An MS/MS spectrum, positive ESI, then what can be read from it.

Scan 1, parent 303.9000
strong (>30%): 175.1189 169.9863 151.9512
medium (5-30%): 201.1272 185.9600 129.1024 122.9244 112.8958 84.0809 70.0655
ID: Low-mass fragments fit 84.0809 C5H10N+, 70.0655 C4H8N+. Often a marker: 84.0809 (lysine or pipecolate immonium), 70.0655 (proline immonium); isomers are possible. Elutes at 0.2 min.

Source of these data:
Organism: Mus musculus
MS platform: Q Exactive
Preparation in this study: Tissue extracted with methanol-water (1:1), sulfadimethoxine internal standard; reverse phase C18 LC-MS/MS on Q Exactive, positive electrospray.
Extract: methanol-water (1:1)
Material: duodenum
Method: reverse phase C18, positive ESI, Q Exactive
Project: ABX 3D Mouse Plates 1-16
Keywords: 3DMouse
Repository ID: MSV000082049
